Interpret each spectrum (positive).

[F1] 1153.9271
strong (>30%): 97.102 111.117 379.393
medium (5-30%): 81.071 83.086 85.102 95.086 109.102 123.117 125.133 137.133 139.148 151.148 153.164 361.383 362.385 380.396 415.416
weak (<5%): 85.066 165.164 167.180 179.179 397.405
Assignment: Tentative composition C64H129O16+. Estimated probability 0.54. RT 22.6 min.
Annotated peaks: 81.071 C6H9+; 83.086 C6H11+; 85.066 C5H9O+; 85.102 C6H13+; 95.086 C7H11+; 97.102 C7H13+; 109.102 C8H13+; 111.117 C8H15+; 123.117 C9H15+; 125.133 C9H17+; 137.133 C10H17+; 139.148 C10H19+; 151.148 C11H19+; 153.164 C11H21+; 165.164 C12H21+; 361.383 C26H49+; 379.393 C26H51O+; 397.405 C26H53O2+; 415.416 C26H55O3+
Chance of each structure for C32H64O8 [2M+H]+: CC(O)CCCCCCCCCCCCCCCCCCCCCC(O)CCOC1OC(CO)C(O)C(O)C1O, p=30%; not listed, p=70%

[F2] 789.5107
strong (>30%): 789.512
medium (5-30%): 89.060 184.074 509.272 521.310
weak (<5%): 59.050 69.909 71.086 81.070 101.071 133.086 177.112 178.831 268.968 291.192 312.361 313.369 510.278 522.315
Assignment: Fragments with one fitting formula: 101.071 C4H9N2O+, 89.060 C4H9O2+, 81.070 C6H9+, 71.086 C5H11+, 59.050 C3H7O+. Possible markers: 89.060 (polyethylene glycol unit). RT 22.5 min.

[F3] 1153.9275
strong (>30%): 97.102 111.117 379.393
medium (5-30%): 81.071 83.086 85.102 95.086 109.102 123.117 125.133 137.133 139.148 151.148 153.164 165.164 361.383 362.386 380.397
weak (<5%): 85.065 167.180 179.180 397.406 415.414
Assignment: Tentative composition C64H129O16+. Estimated probability 0.54. RT 22.5 min.
Annotated peaks: 81.071 C6H9+; 83.086 C6H11+; 85.065 C5H9O+; 85.102 C6H13+; 95.086 C7H11+; 97.102 C7H13+; 109.102 C8H13+; 111.117 C8H15+; 123.117 C9H15+; 125.133 C9H17+; 137.133 C10H17+; 139.148 C10H19+; 151.148 C11H19+; 153.164 C11H21+; 165.164 C12H21+; 361.383 C26H49+; 379.393 C26H51O+
Chance of each structure for C32H64O8 [2M+H]+: CC(O)CCCCCCCCCCCCCCCCCCCCCC(O)CCOC1OC(CO)C(O)C(O)C1O, p=30%; not listed, p=70%

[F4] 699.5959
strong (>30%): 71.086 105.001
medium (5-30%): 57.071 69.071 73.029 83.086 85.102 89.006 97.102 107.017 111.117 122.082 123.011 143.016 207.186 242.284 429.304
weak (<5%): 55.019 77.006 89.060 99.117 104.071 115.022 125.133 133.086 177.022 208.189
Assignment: C42H83O5S+; most likely C42H82O5S as [M+H]+. No structure assigned. This scan alone may not settle the call. Estimated probability 0.75. RT 22.5 min.
Annotated peaks: 57.071 C4H9+; 69.071 C5H9+; 71.086 C5H11+; 73.029 C3H5O2+; 77.006 C2H5OS+; 83.086 C6H11+; 85.102 C6H13+; 89.006 C3H5OS+; 97.102 C7H13+; 99.117 C7H15+; 105.001 C3H5O2S+; 107.017 C3H7O2S+; 111.117 C8H15+; 123.011 C3H7O3S+; 125.133 C9H17+; 143.016 C6H7O2S+; 429.304 C24H45O4S+
Chance of each structure for C42H82O5S [M+H]+: octadecyl 3-(3-octadecoxy-3-oxopropyl)sulfinylpropanoate, CCCCCCCCCCCCCCCCCCOC(=O)CCS(=O)CCC(=O)OCCCCCCCCCCCCCCCCCC, p=27%; not listed, p=73%

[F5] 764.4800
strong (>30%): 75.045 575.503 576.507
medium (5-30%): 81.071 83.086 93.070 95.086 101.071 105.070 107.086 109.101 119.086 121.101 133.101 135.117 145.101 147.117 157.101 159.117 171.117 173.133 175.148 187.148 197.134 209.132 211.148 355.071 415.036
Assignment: Tentative composition C38H70NO14+. Estimated probability 0.62. RT 22.6 min.
Annotated peaks: 75.045 C3H7O2+; 81.071 C6H9+; 83.086 C6H11+; 93.070 C7H9+; 95.086 C7H11+; 105.070 C8H9+; 107.086 C8H11+; 109.101 C8H13+; 119.086 C9H11+; 121.101 C9H13+; 133.101 C10H13+; 135.117 C10H15+; 145.101 C11H13+; 147.117 C11H15+; 157.101 C12H13+; 159.117 C12H15+; 171.117 C13H15+; 173.133 C13H17+; 175.148 C13H19+; 187.148 C14H19+; 197.134 C15H17+; 211.148 C16H19+

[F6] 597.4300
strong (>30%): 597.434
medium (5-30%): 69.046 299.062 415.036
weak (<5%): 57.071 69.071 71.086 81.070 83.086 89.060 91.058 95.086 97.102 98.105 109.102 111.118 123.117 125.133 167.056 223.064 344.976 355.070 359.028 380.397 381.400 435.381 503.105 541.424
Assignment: Fragments with one fitting formula: 125.133 C9H17+, 123.117 C9H15+, 111.118 C8H15+, 109.102 C8H13+, 97.102 C7H13+, 95.086 C7H11+, 89.060 C4H9O2+, 83.086 C6H11+, 81.070 C6H9+, 71.086 C5H11+, 69.071 C5H9+, 69.046 C3H5N2+, 57.071 C4H9+. RT 22.5 min.

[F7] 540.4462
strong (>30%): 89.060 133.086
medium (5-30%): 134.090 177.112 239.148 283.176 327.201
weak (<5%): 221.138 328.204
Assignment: Tentatively CCCCCCCCCCCCCCOCCOCCOCCOCCOCCOCCOCCO or a related isomer (C28H58O8, [M+NH4]+). Class: Organooxygen compounds. Estimated probability 0.60. RT 22.5 min.
Annotated peaks: 283.176 C12H27O7+; 327.201 C14H31O8+
Chance of each structure for C28H58O8 [M+NH4]+: CCCCCCCCCCCCCCOCCOCCOCCOCCOCCOCCOCCO, p=60%; not listed, p=40%

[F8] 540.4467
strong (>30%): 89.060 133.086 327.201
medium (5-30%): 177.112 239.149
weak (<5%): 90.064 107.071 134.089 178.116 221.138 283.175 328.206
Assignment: Tentatively CCCCCCCCCCCCCCOCCOCCOCCOCCOCCOCCOCCO or a related isomer (C28H58O8, [M+NH4]+). Class: Organooxygen compounds. Estimated probability 0.60. RT 22.6 min.
Chance of each structure for C28H58O8 [M+NH4]+: CCCCCCCCCCCCCCOCCOCCOCCOCCOCCOCCOCCO, p=60%; not listed, p=40%

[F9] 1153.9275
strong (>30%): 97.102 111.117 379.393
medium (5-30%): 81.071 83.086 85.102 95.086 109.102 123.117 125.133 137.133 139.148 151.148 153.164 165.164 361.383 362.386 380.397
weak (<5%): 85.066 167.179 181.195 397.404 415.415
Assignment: Tentative composition C64H129O16+. Estimated probability 0.54. RT 22.4 min.
Annotated peaks: 81.071 C6H9+; 83.086 C6H11+; 85.102 C6H13+; 95.086 C7H11+; 97.102 C7H13+; 109.102 C8H13+; 111.117 C8H15+; 123.117 C9H15+; 125.133 C9H17+; 137.133 C10H17+; 139.148 C10H19+; 151.148 C11H19+; 153.164 C11H21+; 165.164 C12H21+; 167.179 C12H23+; 361.383 C26H49+; 379.393 C26H51O+; 397.404 C26H53O2+; 415.415 C26H55O3+
Chance of each structure for C32H64O8 [2M+H]+: CC(O)CCCCCCCCCCCCCCCCCCCCCC(O)CCOC1OC(CO)C(O)C(O)C1O, p=30%; not listed, p=70%

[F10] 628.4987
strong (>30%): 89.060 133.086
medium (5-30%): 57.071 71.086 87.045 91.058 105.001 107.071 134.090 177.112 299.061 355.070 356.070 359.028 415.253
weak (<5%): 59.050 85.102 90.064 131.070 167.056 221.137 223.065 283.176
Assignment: C32H70NO10+; most likely C32H66O10 as [M+NH4]+. No structure assigned. Class: Organooxygen compounds. Estimated probability 0.94. RT 22.5 min.
Annotated peaks: 57.071 C4H9+; 71.086 C5H11+; 85.102 C6H13+; 87.045 C4H7O2+; 89.060 C4H9O2+; 107.071 C4H11O3+; 131.070 C6H11O3+; 133.086 C6H13O3+; 177.112 C8H17O4+
Chance of each structure for C32H66O10 [M+NH4]+: CCCCCCCCCCCCCCOCCOCCOCCOCCOCCOCCOCCOCCOCCO, p=30%; not listed, p=70%

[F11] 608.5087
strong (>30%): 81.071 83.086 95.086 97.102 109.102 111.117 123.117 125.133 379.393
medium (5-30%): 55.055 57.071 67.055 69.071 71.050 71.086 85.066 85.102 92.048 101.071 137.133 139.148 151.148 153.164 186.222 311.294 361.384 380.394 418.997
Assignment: Fragments with one fitting formula: 153.164 C11H21+, 151.148 C11H19+, 139.148 C10H19+, 137.133 C10H17+, 125.133 C9H17+, 123.117 C9H15+, 111.117 C8H15+, 109.102 C8H13+, 101.071 C4H9N2O+, 97.102 C7H13+, 95.086 C7H11+, 85.102 C6H13+, 85.066 C5H9O+, 83.086 C6H11+, 81.071 C6H9+, 71.086 C5H11+, 71.050 C4H7O+, 69.071 C5H9+, 67.055 C5H7+, 57.071 C4H9+, 55.055 C4H7+. RT 22.6 min.

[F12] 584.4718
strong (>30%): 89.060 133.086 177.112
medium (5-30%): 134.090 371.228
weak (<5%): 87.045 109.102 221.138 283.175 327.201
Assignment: C30H66NO9+; most likely C30H62O9 as [M+NH4]+. No structure assigned. Estimated probability 0.88. RT 22.5 min.
Annotated peaks: 89.060 C4H9O2+; 109.102 C8H13+; 133.086 C6H13O3+; 177.112 C8H17O4+; 221.138 C10H21O5+; 371.228 C16H35O9+
Chance of each structure for C30H62O9 [M+NH4]+: CCCCCCCCCCCCCCOCCOCCOCCOCCOCCOCCOCCOCCO, p=58%; not listed, p=42%

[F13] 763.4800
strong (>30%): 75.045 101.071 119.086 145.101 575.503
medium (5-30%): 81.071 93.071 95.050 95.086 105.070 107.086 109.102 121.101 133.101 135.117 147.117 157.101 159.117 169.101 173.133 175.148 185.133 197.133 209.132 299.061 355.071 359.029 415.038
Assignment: Fragments with one fitting formula: 173.133 C13H17+, 159.117 C12H15+, 157.101 C12H13+, 145.101 C11H13+, 135.117 C10H15+, 133.101 C10H13+, 121.101 C9H13+, 119.086 C9H11+, 109.102 C8H13+, 107.086 C8H11+, 105.070 C8H9+, 101.071 C4H9N2O+, 95.086 C7H11+, 95.050 C6H7O+, 93.071 C7H9+, 81.071 C6H9+, 75.045 C3H7O2+. RT 22.6 min.

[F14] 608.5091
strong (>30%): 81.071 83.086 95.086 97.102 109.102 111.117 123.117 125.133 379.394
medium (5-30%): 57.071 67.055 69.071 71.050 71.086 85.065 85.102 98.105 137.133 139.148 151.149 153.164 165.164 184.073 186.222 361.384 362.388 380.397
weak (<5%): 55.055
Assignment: Fragments with one fitting formula: 165.164 C12H21+, 153.164 C11H21+, 151.149 C11H19+, 139.148 C10H19+, 137.133 C10H17+, 125.133 C9H17+, 123.117 C9H15+, 111.117 C8H15+, 109.102 C8H13+, 97.102 C7H13+, 95.086 C7H11+, 85.102 C6H13+, 85.065 C5H9O+, 83.086 C6H11+, 81.071 C6H9+, 71.086 C5H11+, 71.050 C4H7O+, 69.071 C5H9+, 67.055 C5H7+, 57.071 C4H9+. RT 22.5 min.

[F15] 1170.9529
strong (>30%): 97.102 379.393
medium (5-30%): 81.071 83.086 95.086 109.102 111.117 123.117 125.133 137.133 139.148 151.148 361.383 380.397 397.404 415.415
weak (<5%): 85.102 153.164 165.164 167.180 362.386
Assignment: [2M+NH4]+ of C32H64O8; probably CC(O)CCCCCCCCCCCCCCCCCCCCCC(O)CCOC1OC(CO)C(O)C(O)C1O or a near isomer. Class: Fatty Acyls. This ion alone may not settle the call. Estimated probability 0.72. RT 22.5 min.
Annotated peaks: 81.071 C6H9+; 83.086 C6H11+; 85.102 C6H13+; 95.086 C7H11+; 97.102 C7H13+; 109.102 C8H13+; 111.117 C8H15+; 123.117 C9H15+; 125.133 C9H17+; 137.133 C10H17+; 139.148 C10H19+; 151.148 C11H19+; 153.164 C11H21+; 361.383 C26H49+; 379.393 C26H51O+; 397.404 C26H53O2+; 415.415 C26H55O3+

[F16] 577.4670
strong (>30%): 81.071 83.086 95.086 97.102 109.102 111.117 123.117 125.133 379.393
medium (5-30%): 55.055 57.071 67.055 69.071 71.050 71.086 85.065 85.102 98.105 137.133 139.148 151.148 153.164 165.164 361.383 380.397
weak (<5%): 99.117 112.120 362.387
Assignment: [M+H]+ of C32H64O8; probably CC(O)CCCCCCCCCCCCCCCCCCCCCC(O)CCOC1OC(CO)C(O)C(O)C1O or a near isomer. Estimated probability 0.88. RT 22.6 min.
Annotated peaks: 55.055 C4H7+; 57.071 C4H9+; 67.055 C5H7+; 69.071 C5H9+; 71.050 C4H7O+; 71.086 C5H11+; 81.071 C6H9+; 83.086 C6H11+; 85.065 C5H9O+; 85.102 C6H13+; 95.086 C7H11+; 97.102 C7H13+; 109.102 C8H13+; 111.117 C8H15+; 123.117 C9H15+; 125.133 C9H17+; 137.133 C10H17+; 139.148 C10H19+; 151.148 C11H19+; 153.164 C11H21+; 165.164 C12H21+
Chance of each structure for C32H64O8 [M+H]+: CC(O)CCCCCCCCCCCCCCCCCCCCCC(O)CCOC1OC(CO)C(O)C(O)C1O, p=39%; not listed, p=61%

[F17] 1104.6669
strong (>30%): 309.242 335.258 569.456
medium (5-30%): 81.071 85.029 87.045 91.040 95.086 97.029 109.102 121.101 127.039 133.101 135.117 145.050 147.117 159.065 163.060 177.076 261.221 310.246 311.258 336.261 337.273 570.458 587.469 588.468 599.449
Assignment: Fragments with one fitting formula: 147.117 C11H15+, 135.117 C10H15+, 133.101 C10H13+, 121.101 C9H13+, 109.102 C8H13+, 97.029 C5H5O2+, 95.086 C7H11+, 91.040 C3H7O3+, 87.045 C4H7O2+, 85.029 C4H5O2+, 81.071 C6H9+. RT 22.6 min.

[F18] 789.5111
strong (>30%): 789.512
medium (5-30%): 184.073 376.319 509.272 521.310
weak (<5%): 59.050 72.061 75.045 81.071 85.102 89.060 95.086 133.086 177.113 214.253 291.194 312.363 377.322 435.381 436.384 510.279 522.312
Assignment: Fragments with one fitting formula: 95.086 C7H11+, 89.060 C4H9O2+, 85.102 C6H13+, 81.071 C6H9+, 75.045 C3H7O2+, 59.050 C3H7O+. Possible markers: 89.060 (polyethylene glycol unit). RT 22.6 min.

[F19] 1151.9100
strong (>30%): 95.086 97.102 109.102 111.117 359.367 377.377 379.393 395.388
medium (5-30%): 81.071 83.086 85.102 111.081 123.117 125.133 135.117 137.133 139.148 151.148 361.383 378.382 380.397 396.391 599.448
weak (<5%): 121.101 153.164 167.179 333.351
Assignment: Fragments with one fitting formula: 151.148 C11H19+, 139.148 C10H19+, 137.133 C10H17+, 135.117 C10H15+, 125.133 C9H17+, 123.117 C9H15+, 111.117 C8H15+, 109.102 C8H13+, 97.102 C7H13+, 95.086 C7H11+, 85.102 C6H13+, 83.086 C6H11+, 81.071 C6H9+. RT 22.5 min.

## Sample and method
Organism: Nostoc punctiforme
Mass spectrometer: Q Exactive
Preparation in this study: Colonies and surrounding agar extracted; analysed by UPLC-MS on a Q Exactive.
Extract: colony and surrounding agar
Genotype: wild type
Strain: ATCC 29133 (PCC 73102)
Dataset: Nostoc punctiforme ATCC 29133
